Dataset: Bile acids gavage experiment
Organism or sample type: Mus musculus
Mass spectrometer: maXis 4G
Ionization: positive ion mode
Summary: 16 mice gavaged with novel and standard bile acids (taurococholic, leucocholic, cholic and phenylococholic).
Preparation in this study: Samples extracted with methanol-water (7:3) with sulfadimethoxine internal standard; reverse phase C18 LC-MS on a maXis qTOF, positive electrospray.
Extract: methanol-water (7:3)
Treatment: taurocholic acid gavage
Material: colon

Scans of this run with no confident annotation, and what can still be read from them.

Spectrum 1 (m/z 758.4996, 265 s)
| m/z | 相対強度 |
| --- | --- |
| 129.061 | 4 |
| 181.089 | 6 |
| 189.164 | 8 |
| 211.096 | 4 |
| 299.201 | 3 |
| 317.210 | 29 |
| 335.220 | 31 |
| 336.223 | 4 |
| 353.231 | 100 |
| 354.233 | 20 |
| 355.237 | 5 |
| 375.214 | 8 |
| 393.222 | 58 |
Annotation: [2M+NH4]+ of C20H34O6; a weak lead is 6-keto-PGF1a, CCCCCC(O)C=CC1C(O)CC(O)C1CC(=O)CCCCC(=O)O or something close to it. Another ion of the same compound would help confirm this.
Peak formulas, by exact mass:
- 189.164 = C14H21+
- 317.210 = C20H29O3+
- 353.231 = C20H33O5+
- 393.222 = C29H29O+

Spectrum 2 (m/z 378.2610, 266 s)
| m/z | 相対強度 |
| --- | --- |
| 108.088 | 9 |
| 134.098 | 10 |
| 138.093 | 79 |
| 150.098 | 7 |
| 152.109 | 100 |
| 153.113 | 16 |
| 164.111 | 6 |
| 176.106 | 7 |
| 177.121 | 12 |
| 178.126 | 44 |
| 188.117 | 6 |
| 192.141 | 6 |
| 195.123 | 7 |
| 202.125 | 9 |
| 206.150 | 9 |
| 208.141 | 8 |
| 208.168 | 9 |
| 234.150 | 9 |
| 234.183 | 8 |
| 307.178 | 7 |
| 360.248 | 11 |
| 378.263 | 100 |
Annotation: Tentative composition C22H36NO4+. Some main peaks are unassigned, so the spectrum may be mixed.

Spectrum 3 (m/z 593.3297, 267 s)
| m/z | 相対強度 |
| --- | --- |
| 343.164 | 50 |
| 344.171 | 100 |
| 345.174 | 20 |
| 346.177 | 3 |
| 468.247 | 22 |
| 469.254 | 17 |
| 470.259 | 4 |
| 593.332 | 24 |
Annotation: The ion is C33H45N4O6+. This scan alone may not settle the call.

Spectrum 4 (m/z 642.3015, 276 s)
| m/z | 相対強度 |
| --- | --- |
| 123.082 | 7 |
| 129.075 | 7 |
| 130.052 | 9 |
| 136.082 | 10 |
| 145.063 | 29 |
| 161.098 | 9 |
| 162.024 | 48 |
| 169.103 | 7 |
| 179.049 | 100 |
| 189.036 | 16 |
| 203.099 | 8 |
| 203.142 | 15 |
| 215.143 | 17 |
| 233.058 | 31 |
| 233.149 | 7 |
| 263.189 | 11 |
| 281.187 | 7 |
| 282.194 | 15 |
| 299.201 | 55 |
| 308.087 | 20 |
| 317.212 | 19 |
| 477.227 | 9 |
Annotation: Tentative composition C30H48N3O10S+. Likely class: Carboxylic acids and derivatives.
Possible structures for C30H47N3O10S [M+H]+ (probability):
- prostaglandin J2-S-(S)-glutathione, CCCCCC(O)C=CC1C(=O)CC(SCC(NC(=O)CCC(N)C(=O)O)C(=O)NCC(=O)O)C1CC=CCCCC(=O)O: 0.21
- prostaglandin A2-S-(R)-glutathione, CCCCCC(O)C=CC1C(SCC(NC(=O)CCC(N)C(=O)O)C(=O)NCC(=O)O)CC(=O)C1CC=CCCCC(=O)O: 0.14
- lipoxin C4, CCCCCC(O)C=CC=CC=CC=CC(SCC(NC(=O)CCC(N)C(=O)O)C(=O)NCC(=O)O)C(O)CCCC(=O)O: 0.09
- not listed: 0.56
Peak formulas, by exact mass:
- 145.063 = C8H7N3+•
- 162.024 = C8H6N2S+•
- 215.143 = C15H19O+
- 233.149 = C10H21N2O4+
- 263.189 = C16H25NO2+•
- 281.187 = C15H25N2O3+
- 282.194 = C15H26N2O3+•
- 299.201 = C20H27O2+
- 308.087 = C13H14N3O6+
- 317.212 = C20H29O3+

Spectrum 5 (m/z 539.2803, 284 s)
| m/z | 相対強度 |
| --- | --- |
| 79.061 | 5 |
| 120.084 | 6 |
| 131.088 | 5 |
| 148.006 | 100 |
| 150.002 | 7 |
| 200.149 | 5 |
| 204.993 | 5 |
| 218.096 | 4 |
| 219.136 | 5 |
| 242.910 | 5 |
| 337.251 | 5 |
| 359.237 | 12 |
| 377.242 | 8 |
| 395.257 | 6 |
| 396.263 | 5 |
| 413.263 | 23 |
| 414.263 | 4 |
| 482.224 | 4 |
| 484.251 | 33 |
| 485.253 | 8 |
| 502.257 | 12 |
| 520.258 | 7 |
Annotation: Likely Taurocholic acid, CC(CCC(=O)NCCS(=O)(=O)O)C1CCC2C3C(O)CC4CC(O)CCC4(C)C3CC(O)C12C or a close isomer (C26H45NO7S, [M+Na]+). The selected precursor is its M+1 isotope peak.

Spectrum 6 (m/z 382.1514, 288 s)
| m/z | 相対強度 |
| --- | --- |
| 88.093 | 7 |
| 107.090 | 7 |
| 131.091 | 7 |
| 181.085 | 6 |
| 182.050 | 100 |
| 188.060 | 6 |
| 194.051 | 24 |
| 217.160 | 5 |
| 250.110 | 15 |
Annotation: [M+H]+ of C16H23N5O4S, probably CSc1nc(NCC=C(C)C)c2ncn(C3OC(CO)C(O)C3O)c2n1. Likely class: Purine nucleosides.
Possible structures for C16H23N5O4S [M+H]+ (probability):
- CSc1nc(NCC=C(C)C)c2ncn(C3OC(CO)C(O)C3O)c2n1: 0.75
- not listed: 0.25
Peak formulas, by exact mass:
- 182.050 = C6H8N5S+
- 188.060 = C5H10N5OS+ loss of C11H14O3
- 250.110 = C10H20NO4S+ loss of C6H4N4

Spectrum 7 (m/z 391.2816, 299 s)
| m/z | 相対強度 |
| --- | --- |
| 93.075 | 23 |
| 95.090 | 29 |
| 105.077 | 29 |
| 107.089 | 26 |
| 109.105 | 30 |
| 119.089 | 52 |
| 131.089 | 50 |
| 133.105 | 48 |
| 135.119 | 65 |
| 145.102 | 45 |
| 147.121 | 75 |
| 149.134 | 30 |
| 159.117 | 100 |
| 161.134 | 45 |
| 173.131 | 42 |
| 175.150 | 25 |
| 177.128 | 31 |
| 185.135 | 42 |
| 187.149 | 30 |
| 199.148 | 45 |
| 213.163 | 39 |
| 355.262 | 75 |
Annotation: The ion is C24H39O4+. This scan alone may not settle the call. Some main peaks are unassigned, so the spectrum may be mixed.

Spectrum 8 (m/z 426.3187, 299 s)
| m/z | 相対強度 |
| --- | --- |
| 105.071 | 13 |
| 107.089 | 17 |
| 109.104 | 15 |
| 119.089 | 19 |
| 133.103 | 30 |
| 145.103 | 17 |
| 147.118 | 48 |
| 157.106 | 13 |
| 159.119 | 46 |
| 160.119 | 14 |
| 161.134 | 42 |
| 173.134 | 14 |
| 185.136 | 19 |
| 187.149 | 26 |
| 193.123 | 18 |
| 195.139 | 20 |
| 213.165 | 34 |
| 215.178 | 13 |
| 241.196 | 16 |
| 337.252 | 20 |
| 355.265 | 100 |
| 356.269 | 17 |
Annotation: The ion is C24H44NO5+. This scan alone may not settle the call.

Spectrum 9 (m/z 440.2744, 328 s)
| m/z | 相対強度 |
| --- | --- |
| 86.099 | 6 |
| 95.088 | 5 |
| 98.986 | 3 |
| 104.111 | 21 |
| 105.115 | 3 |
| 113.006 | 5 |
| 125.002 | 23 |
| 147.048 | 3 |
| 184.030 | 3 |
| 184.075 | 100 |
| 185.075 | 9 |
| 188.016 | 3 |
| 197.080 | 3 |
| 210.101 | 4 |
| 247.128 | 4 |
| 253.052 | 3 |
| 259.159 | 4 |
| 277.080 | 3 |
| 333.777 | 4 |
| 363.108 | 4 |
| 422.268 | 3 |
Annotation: A weak lead: LPC 12:0, C20H42NO7P, [M+H]+. This scan alone may not settle the call.
Peak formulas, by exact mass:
- 184.075 = C12H10NO+

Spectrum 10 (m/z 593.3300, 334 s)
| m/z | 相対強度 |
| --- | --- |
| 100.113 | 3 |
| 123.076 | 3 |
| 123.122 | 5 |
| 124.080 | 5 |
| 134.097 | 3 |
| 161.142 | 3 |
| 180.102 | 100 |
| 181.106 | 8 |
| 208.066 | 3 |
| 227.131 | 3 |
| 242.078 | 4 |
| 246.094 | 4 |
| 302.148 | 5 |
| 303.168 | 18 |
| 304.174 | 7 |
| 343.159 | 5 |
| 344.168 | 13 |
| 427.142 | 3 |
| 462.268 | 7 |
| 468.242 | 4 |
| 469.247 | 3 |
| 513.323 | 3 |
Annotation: Ion C33H45N4O6+, likely [M+H]+ of C33H44N4O6; structure open. Likely class: Tetrapyrroles and derivatives. This scan alone may not settle the call.
Possible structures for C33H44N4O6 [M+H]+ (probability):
- Urobilinogen, CCC1=C(C)C(Cc2[nH]c(Cc3[nH]c(CC4NC(=O)C(C)=C4CC)c(C)c3CCC(=O)O)c(CCC(=O)O)c2C)NC1=O: 0.38
- CCC1=C(C)C(Cc2[nH]c(Cc3[nH]c(CC4NC(=O)C(CC)=C4C)c(C)c3CCC(=O)O)c(CCC(=O)O)c2C)NC1=O: 0.03
- CCC1=C(C)C(Cc2[nH]c(Cc3[nH]c(C=C4NC(=O)C(C)C4CC)c(C)c3CCC(=O)O)c(CCC(=O)O)c2C)NC1=O: 0.03
- not listed: 0.56
Peak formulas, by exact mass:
- 180.102 = C10H14NO2+
- 344.168 = C14H24N4O6+•

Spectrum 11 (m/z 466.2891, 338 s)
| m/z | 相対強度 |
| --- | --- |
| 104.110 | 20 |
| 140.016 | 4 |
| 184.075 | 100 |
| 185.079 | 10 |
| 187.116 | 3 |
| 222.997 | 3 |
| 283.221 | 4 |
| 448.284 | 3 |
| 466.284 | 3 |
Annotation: A weak lead: LPC 14:1, C22H44NO7P, [M+H]+. This scan alone may not settle the call.
Peak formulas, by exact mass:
- 184.075 = C12H10NO+

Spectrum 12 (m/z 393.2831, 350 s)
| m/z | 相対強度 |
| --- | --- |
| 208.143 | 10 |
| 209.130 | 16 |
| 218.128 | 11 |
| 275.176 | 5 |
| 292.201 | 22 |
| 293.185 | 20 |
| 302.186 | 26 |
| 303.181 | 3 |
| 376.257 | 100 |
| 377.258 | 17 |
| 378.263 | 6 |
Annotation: The ion is C21H37N4O3+.

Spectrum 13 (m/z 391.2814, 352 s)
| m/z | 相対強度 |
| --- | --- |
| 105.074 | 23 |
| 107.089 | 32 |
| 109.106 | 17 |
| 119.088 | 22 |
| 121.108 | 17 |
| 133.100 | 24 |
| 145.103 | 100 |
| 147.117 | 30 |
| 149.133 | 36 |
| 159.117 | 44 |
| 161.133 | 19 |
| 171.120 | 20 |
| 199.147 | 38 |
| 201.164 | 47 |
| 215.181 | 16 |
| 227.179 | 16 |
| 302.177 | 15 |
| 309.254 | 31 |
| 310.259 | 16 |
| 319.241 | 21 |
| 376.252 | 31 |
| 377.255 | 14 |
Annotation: The ion is C24H39O4+. Some main peaks are unassigned, so the spectrum may be mixed.

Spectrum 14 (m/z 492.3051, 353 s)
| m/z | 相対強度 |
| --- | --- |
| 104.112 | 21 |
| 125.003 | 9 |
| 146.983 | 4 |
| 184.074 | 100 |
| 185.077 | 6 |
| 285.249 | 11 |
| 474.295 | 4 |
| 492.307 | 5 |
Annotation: Ion C24H47NO7P+, likely [M+H]+ of C24H46NO7P; structure open. Likely class: Glycerophospholipids. This scan alone may not settle the call.
Peak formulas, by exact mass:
- 184.074 = C5H15NO4P+
- 492.307 = C24H47NO7P+ precursor

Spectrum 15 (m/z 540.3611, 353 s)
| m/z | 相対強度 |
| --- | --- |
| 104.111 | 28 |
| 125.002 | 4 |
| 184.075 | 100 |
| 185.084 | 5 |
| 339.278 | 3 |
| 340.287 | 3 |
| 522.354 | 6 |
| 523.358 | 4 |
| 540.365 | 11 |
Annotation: Tentative composition C26H55NO8P+. This scan alone may not settle the call.

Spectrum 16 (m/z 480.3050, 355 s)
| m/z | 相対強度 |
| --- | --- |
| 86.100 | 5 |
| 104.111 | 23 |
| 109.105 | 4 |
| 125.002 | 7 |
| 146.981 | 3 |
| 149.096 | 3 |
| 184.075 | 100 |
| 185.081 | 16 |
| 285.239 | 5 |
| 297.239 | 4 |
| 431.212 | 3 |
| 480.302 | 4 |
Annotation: The ion is C23H47NO7P+. This scan alone may not settle the call.

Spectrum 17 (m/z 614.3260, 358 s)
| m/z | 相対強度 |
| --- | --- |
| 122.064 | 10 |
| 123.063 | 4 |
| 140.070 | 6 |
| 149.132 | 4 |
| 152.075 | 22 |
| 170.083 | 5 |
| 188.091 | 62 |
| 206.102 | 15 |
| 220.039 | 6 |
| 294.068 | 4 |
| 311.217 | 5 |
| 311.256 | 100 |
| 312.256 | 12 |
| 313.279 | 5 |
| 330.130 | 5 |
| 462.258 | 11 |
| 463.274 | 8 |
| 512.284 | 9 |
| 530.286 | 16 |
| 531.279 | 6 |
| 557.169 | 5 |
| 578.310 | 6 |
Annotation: Tentative composition C27H53NO12P+.
Possible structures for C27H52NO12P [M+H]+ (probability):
- CCCCCCC=CCCCCCCCC(=O)OCC(O)COP(=O)(O)OCCNCC1(O)OCC(O)C(O)C1O (in silico): 0.09
- CCCCCCC=CCCCCCCCC(=O)OC(CO)COP(=O)(O)OCCNCC1(O)OCC(O)C(O)C1O (in silico): 0.04
- not listed: 0.87
Peak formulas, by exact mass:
- 140.070 = C7H10NO2+
- 149.132 = C11H17+
- 188.091 = C8H14NO4+
- 206.102 = C8H16NO5+
- 330.130 = C11H25NO8P+
- 512.284 = C26H42NO9+ loss of CH11O3P
- 530.286 = C26H45NO8P+ loss of CH8O4
- 578.310 = C27H49NO10P+ loss of 2 H2O

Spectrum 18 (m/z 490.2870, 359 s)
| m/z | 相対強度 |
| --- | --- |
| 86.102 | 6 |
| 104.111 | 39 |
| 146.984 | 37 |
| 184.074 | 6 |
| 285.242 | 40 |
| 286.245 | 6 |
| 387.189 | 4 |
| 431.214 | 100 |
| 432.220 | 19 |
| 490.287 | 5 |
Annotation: The ion is C22H46NNaO7P+. This scan alone may not settle the call.

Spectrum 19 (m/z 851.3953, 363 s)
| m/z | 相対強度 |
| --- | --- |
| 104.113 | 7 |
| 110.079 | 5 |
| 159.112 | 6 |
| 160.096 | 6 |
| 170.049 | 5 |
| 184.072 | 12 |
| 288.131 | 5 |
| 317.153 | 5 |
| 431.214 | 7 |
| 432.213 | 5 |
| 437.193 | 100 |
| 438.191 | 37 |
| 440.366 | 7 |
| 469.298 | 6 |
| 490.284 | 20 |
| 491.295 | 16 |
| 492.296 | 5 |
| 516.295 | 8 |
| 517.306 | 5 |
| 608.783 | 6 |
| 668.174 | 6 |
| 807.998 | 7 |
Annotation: Tentative composition C48H60NaO12+. This scan alone may not settle the call.
Peak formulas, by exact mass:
- 431.214 = C17H35O12+
- 437.193 = C24H30NaO6+
- 438.191 = C22H30O9+•
- 490.284 = C33H39NaO2+•
- 491.295 = C35H39O2+
- 517.306 = C35H42NaO2+

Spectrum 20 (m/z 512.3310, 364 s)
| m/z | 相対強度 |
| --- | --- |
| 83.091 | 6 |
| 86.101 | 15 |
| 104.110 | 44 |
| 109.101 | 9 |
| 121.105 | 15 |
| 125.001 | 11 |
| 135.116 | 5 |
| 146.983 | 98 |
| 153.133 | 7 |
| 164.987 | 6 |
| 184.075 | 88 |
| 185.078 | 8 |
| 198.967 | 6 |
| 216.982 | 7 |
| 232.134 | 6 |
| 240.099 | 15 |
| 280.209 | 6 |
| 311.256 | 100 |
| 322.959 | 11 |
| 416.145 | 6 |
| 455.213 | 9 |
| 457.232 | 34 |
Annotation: Ion C24H51NO8P+, likely [M+H]+ of C24H50NO8P; structure open.

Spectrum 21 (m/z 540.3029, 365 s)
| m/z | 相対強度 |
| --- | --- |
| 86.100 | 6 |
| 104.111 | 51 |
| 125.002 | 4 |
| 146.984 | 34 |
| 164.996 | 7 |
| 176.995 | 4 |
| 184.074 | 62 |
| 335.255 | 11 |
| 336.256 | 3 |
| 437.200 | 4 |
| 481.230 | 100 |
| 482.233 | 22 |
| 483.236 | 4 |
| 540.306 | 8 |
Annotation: Probably LPC 18:3, C26H48NO7P, as [M+Na]+.
Peak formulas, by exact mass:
- 146.984 = C4H4O4P+
- 184.074 = C5H15NO4P+
- 335.255 = C19H36NaO3+
- 481.230 = C23H39NaO7P+ loss of C3H9N
- 540.306 = C26H48NNaO7P+ precursor

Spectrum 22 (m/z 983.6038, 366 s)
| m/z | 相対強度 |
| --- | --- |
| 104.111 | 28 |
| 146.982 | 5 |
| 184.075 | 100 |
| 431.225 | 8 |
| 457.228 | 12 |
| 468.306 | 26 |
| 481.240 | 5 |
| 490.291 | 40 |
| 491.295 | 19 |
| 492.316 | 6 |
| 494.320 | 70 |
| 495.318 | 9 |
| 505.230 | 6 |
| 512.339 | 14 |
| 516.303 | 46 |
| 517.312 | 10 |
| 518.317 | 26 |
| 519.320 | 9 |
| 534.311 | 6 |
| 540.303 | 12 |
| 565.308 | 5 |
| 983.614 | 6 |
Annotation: Tentative composition C48H93N2O14P2+. Another ion of the same compound would help confirm this.
Peak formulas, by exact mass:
- 184.075 = C12H10NO+
- 983.614 = C48H93N2O14P2+ precursor
